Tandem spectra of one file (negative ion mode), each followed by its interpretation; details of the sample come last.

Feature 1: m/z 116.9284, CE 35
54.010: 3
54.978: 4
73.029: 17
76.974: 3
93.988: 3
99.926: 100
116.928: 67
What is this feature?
Reads as inorganic or metal-containing ion. Retention time: 4.2 min.

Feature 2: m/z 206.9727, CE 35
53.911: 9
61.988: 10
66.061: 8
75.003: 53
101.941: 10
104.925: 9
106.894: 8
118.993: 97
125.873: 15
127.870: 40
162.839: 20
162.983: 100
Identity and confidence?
Reads as inorganic or metal-containing ion. Retention time: 4.3 min.

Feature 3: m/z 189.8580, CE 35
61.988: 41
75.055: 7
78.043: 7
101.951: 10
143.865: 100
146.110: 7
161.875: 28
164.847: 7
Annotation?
Reads as inorganic or metal-containing ion. This scan alone may not settle the call. Retention time: 4.3 min.

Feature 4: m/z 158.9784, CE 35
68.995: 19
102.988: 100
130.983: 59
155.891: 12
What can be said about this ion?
Likely magnesium adduct ion: MgC3H3O6-. This scan alone may not settle the call. Retention time: 4.3 min.

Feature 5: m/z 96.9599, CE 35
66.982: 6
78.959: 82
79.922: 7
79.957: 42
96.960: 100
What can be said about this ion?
Reads as inorganic or metal-containing ion. This scan alone may not settle the call. The spectrum may be mixed. Retention time: 4.3 min.

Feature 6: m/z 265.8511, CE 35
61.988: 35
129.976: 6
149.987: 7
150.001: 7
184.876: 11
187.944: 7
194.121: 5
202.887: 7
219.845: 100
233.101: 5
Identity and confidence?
Reads as inorganic or metal-containing ion. Retention time: 4.3 min.

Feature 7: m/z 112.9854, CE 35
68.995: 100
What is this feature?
Tentatively Trifluoroacetic acid, O=C(O)C(F)(F)F (C2HF3O2, [M-H]-). Retention time: 4.3 min.
Annotated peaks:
- 68.995 = CF3- (CO2 lost)
Candidates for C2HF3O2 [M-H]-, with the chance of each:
- Trifluoroacetic acid, O=C(O)C(F)(F)F: 56%
- none of these: 44%

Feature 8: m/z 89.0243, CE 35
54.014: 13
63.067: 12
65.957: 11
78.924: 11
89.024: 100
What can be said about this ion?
The ion is C3H5O3-. This scan alone may not settle the call. Retention time: 4.3 min.

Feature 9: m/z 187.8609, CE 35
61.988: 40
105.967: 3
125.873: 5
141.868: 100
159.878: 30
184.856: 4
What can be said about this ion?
Reads as inorganic or metal-containing ion. This scan alone may not settle the call. Retention time: 4.3 min.

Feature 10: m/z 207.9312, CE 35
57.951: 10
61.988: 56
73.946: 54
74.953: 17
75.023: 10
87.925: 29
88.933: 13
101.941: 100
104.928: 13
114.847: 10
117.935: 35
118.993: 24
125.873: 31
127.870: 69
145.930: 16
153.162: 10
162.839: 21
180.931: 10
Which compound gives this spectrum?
Reads as inorganic or metal-containing ion. Retention time: 4.3 min.

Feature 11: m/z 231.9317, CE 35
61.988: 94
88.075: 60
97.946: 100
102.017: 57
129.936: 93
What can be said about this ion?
Reads as inorganic or metal-containing ion. This scan alone may not settle the call. Retention time: 4.3 min.

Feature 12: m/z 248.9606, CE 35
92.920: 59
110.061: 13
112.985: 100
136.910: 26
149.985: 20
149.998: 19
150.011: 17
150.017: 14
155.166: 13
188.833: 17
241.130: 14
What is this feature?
Reads as inorganic or metal-containing ion. Retention time: 4.3 min.

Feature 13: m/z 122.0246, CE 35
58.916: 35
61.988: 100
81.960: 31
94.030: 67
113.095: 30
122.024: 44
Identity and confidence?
Reads as inorganic or metal-containing ion. Retention time: 4.3 min.

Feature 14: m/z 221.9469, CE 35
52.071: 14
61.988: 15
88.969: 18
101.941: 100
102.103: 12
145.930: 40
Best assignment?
Reads as metal adduct ion. Retention time: 4.3 min.

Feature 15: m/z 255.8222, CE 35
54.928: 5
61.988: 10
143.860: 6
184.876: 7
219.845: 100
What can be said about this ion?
Reads as inorganic or metal-containing ion. This scan alone may not settle the call. Retention time: 4.3 min.

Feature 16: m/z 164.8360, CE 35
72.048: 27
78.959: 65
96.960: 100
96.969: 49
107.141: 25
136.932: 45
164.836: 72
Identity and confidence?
Reads as inorganic or metal-containing ion. Retention time: 4.3 min.

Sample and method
Organism: Vibrio cholerae
MS platform: Thermo Fusion Orbitrap
Strain: N16961 background
Genotype: wild type
Material: bacterial cells
Method: rp neg
Run details: sample source: Bacterial origin
Title: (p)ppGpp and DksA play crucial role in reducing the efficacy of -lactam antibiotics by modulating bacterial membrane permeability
